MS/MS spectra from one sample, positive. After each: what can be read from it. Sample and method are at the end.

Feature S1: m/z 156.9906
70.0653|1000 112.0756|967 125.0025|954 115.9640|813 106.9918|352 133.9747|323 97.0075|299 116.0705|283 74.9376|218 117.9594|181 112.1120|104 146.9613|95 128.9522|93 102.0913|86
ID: Not annotated. Eluted at 301 s.

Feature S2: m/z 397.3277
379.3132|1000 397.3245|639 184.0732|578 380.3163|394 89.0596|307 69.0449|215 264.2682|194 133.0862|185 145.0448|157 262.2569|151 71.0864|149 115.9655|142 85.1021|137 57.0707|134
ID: Unknown. Eluted at 308 s.

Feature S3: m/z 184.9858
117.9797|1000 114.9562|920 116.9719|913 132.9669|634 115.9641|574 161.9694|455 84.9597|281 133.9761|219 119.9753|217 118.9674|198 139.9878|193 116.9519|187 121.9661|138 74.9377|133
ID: Likely inorganic or metal-containing ion. Eluted at 305 s.

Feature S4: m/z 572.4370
89.0596|1000 [C4H9O2+] 133.0858|518 [C6H13O3+] 71.0857|352 [C5H11+] 85.1011|339 [C6H13+] 57.0703|249 [C4H9+] 177.1137|140 [C8H17O4+] 83.0860|62 [C6H11+] 117.0915|61 [C6H13O2+] 447.3558|46 87.0447|43 [C4H7O2+] 73.0654|42 [C4H9O+] 118.8604|36 198.8460|33 229.2202|32
ID: Tentatively CCCCCCCCCCOCCOCCOCCOCCOCCOCCOCCOCCOCCO or a related isomer (C28H58O10, [M+NH4]+). Class: Organooxygen compounds. Eluted at 306 s.
Ranked candidates for C28H58O10 [M+NH4]+: CCCCCCCCCCOCCOCCOCCOCCOCCOCCOCCOCCOCCO: 0.53; CC(C)CCCCCCCOCCOCCOCCOCCOCCOCCOCCOCCOCCO: 0.04; none of these: 0.43

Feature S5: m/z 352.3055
89.0597|1000 335.2778|562 [C18H39O5+] 195.1229|530 [C8H19O5+] 71.0856|494 [C5H11+] 230.1401|479 85.1013|463 [C6H13+] 133.0859|406 57.0703|390 [C4H9+] 80.9483|159 177.1143|99 83.0863|95 [C6H11+] 336.2867|83 185.1552|75 [C11H21O2+] 59.0497|73 [C3H7O+]
ID: Tentatively 2-[2-[2-(2-decoxyethoxy)ethoxy]ethoxy]ethanol, CCCCCCCCCCOCCOCCOCCOCCO or a related isomer (C18H38O5, [M+NH4]+). Class: Organooxygen compounds. Eluted at 306 s.
Ranked candidates for C18H38O5 [M+NH4]+: 2-[2-[2-(2-decoxyethoxy)ethoxy]ethoxy]ethanol, CCCCCCCCCCOCCOCCOCCOCCO: 0.59; 2-[2-[2-[2-(8-methylnonoxy)ethoxy]ethoxy]ethoxy]ethanol, CC(C)CCCCCCCOCCOCCOCCOCCO: 0.07; none of these: 0.34

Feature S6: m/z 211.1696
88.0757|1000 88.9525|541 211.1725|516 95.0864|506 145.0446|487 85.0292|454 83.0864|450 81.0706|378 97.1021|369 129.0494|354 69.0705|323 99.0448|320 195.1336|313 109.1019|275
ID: Not annotated. Eluted at 301 s.

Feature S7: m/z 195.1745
167.0702|1000 139.1118|965 [C9H15O+] 95.0490|790 [C6H7O+] 195.1744|560 [C13H23O+ precursor] 57.0703|251 [C4H9+] 113.9636|234 149.0596|190 123.0803|143 [C8H11O+] 131.9742|132 140.1153|130 149.9617|122 89.0605|110 168.0738|109 172.9774|107
ID: Ion formula probably C13H23O+. Eluted at 305 s.

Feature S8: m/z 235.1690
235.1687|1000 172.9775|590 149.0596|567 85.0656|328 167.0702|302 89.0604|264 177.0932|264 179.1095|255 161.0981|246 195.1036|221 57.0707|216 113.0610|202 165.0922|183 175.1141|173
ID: Ion formula probably C15H23O2+. Eluted at 301 s.

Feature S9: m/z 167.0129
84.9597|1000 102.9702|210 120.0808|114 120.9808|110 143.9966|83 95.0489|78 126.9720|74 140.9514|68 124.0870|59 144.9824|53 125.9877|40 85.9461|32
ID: Likely inorganic or metal-containing ion. Eluted at 309 s.

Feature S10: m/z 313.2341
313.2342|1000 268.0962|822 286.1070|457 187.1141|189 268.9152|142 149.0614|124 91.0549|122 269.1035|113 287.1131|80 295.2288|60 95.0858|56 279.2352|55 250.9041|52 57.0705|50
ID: Not annotated. Eluted at 304 s.

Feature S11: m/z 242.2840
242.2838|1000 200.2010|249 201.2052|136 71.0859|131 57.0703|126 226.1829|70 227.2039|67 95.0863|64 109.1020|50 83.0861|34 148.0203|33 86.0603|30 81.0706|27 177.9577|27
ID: Ion formula probably C16H36N+. Eluted at 301 s.

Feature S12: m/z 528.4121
89.0596|1000 [C4H9O2+] 133.0859|623 [C6H13O3+] 71.0858|398 [C5H11+] 85.1012|398 [C6H13+] 57.0703|281 [C4H9+] 177.1126|207 [C8H17O4+] 117.0922|70 [C6H13O2+] 371.2339|55 83.0860|48 [C6H11+] 511.3920|41 447.3554|41 134.0907|40 141.1655|37 87.0446|37
ID: Likely CCCCCCCCCCOCCOCCOCCOCCOCCOCCOCCOCCO or a close isomer (C26H54O9, [M+NH4]+). Class: Organooxygen compounds. Eluted at 304 s.
Ranked candidates for C26H54O9 [M+NH4]+: CCCCCCCCCCOCCOCCOCCOCCOCCOCCOCCOCCO: 0.71; none of these: 0.29

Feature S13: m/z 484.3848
89.0596|1000 [C4H9O2+] 133.0860|640 [C6H13O3+] 85.1011|435 [C6H13+] 71.0857|413 [C5H11+] 57.0703|236 [C4H9+] 177.1120|196 [C8H17O4+] 467.3590|163 [C24H51O8+] 327.2007|137 [C14H31O8+] 83.0861|78 [C6H11+] 447.3543|74 141.1652|48 [C10H21+] 273.2448|45 229.2192|44 134.0907|38
ID: Tentatively CCCCCCCCCCOCCOCCOCCOCCOCCOCCOCCO or a related isomer (C24H50O8, [M+NH4]+). Class: Organooxygen compounds. Eluted at 305 s.
Ranked candidates for C24H50O8 [M+NH4]+: CCCCCCCCCCOCCOCCOCCOCCOCCOCCOCCO: 0.67; none of these: 0.33

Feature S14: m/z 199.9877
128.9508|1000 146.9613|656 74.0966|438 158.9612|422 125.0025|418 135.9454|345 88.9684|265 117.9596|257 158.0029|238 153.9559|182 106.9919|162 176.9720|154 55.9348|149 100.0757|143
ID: Likely inorganic or metal-containing ion. Eluted at 299 s.

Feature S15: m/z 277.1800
149.0233|1000 [C8H5O3+] 213.9255|539 165.0546|430 [C9H9O3+] 57.0703|302 [C4H9+] 147.0442|292 [C9H7O2+] 233.1323|230 221.1170|216 [C13H17O3+] 204.0436|205 277.1828|197 [C17H25O3+ precursor] 91.0549|192 [C7H7+] 231.9360|161 80.9486|160 213.9432|141 235.1720|130
ID: Ion formula probably C17H25O3+. Eluted at 300 s.

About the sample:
Instrument: Q Exactive
Preparation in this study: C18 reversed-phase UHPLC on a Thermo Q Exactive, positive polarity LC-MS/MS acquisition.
Method: C18 RP-UHPLC, positive mode, Q Exactive
Run type: pooled QC
Data set: ONR HumanStudy
Keywords: Sleep
MassIVE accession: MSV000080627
